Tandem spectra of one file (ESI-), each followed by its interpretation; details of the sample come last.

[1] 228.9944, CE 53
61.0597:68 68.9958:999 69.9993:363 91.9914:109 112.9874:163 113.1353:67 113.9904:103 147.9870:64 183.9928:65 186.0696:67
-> Tentative composition C4H3F6O4-. This scan alone may not settle the call. It comes off at 19.4 min.
Assigned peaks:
68.9958 = CF3-

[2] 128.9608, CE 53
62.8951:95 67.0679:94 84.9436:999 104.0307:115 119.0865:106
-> Likely inorganic or metal-containing ion. This scan alone may not settle the call. The spectrum may be mixed. It comes off at 19.4 min.

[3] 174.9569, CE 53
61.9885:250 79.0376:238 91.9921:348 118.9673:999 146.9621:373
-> Likely inorganic or metal-containing ion. This scan alone may not settle the call. It comes off at 19.4 min.

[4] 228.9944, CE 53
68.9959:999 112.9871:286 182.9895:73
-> Tentative composition C4H3F6O4-. It comes off at 19.5 min.
Assigned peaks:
182.9895 = C3HF6O2- (CH2O2 lost)
68.9959 = CF3-

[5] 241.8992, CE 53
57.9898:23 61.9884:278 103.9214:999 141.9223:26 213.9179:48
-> Likely inorganic or metal-containing ion. This scan alone may not settle the call. It comes off at 19.5 min.

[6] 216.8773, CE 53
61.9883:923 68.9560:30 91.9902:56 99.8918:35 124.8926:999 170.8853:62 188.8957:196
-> Likely inorganic or metal-containing ion. It comes off at 19.5 min.

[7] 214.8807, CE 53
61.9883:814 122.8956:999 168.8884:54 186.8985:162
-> Likely inorganic or metal-containing ion. It comes off at 19.6 min.

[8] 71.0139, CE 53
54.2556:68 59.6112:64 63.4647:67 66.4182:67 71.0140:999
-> Tentative composition C3H3O2-. This scan alone may not settle the call. It comes off at 19.6 min.

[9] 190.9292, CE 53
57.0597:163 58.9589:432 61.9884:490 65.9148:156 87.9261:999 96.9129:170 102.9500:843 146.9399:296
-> Likely inorganic or metal-containing ion. It comes off at 19.6 min.

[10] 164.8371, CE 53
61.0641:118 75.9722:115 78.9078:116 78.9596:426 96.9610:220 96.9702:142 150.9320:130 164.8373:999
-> Likely inorganic or metal-containing ion. This scan alone may not settle the call. It comes off at 19.7 min.

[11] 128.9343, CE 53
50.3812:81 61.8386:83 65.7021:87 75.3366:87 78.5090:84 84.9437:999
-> Likely inorganic or metal-containing ion. This scan alone may not settle the call. It comes off at 19.7 min.

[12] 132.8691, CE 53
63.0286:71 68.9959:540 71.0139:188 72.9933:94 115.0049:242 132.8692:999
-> Unknown. The spectrum may be mixed. It comes off at 19.7 min.

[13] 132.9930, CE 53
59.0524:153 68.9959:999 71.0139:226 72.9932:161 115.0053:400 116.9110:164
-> Low-mass fragments fit 71.0139 C3H3O2-. The spectrum may be mixed. It comes off at 19.7 min.

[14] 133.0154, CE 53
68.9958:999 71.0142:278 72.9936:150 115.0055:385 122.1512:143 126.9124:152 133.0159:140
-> Precursor loses H2O to 115.0055. Low-mass fragments fit 72.9936 C2HO3-, 71.0142 C3H3O2-. The spectrum may be mixed. It comes off at 19.8 min.

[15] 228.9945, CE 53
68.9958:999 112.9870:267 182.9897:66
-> Tentative composition C4H3F6O4-. It comes off at 19.9 min.
Assigned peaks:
182.9897 = C3HF6O2- (CH2O2 lost)
68.9958 = CF3-

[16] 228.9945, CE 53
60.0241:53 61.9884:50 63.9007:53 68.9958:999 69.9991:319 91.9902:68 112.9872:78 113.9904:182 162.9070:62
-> Tentative composition C4H3F6O4-. This scan alone may not settle the call. It comes off at 19.9 min.
Assigned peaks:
68.9958 = CF3-

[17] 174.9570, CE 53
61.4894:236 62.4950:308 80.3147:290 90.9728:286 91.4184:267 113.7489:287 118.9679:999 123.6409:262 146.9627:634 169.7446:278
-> Reads as calcium adduct ion (CaC3H3O6-). It comes off at 19.9 min.

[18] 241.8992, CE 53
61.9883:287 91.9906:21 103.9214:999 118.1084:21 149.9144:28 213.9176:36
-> Likely inorganic or metal-containing ion. It comes off at 19.9 min.

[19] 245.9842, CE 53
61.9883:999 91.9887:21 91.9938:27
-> Formula candidates: C4H9NO7PS- 0.69. It comes off at 20.0 min.

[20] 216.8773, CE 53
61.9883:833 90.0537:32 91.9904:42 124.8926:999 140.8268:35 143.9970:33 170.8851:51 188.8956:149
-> Likely inorganic or metal-containing ion. It comes off at 20.0 min.

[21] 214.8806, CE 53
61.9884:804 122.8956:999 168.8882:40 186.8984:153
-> Likely inorganic or metal-containing ion. It comes off at 20.0 min.

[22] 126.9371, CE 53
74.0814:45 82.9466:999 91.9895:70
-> Likely inorganic or metal-containing ion. This scan alone may not settle the call. It comes off at 20.0 min.

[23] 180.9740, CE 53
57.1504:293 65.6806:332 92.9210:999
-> Likely inorganic or metal-containing ion. This scan alone may not settle the call. It comes off at 20.0 min.

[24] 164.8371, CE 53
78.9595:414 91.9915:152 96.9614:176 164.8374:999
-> Likely inorganic or metal-containing ion. This scan alone may not settle the call. It comes off at 20.1 min.

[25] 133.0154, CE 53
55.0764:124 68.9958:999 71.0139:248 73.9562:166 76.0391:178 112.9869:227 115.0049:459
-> Precursor loses H2O to 115.0049. Low-mass fragments fit 71.0139 C3H3O2-. The spectrum may be mixed. It comes off at 20.2 min.

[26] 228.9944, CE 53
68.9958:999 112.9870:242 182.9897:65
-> Tentative composition C4H3F6O4-. It comes off at 20.2 min.
Assigned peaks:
182.9897 = C3HF6O2- (CH2O2 lost)
68.9958 = CF3-

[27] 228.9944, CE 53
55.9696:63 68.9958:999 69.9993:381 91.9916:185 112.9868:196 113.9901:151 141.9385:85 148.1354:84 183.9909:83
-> Tentative composition C4H3F6O4-. This scan alone may not settle the call. It comes off at 20.2 min.
Assigned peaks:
68.9958 = CF3-

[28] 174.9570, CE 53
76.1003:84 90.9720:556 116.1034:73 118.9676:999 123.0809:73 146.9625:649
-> Reads as calcium adduct ion (CaC3H3O6-). It comes off at 20.3 min.

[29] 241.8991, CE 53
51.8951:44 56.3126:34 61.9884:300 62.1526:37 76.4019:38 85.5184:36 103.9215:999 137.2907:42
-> Likely inorganic or metal-containing ion. This scan alone may not settle the call. It comes off at 20.3 min.

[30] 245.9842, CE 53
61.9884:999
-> Formula candidates: C4H9NO7PS- 0.19. It comes off at 20.3 min.

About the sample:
Acquired on: Thermo Q Exactive Orbitrap
Study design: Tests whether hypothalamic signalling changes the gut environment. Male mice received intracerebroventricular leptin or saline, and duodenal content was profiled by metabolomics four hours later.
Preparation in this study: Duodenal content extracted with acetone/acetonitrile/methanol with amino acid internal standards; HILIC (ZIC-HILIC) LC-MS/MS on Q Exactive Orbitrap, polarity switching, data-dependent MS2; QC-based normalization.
Sample: run type: pooled QC; material: Duodenum; chromatography: HILIC; Merck SeQuant ZIC-HILIC (150 x 2.1 mm, 5 µm); treatment group: Quality Control
Project: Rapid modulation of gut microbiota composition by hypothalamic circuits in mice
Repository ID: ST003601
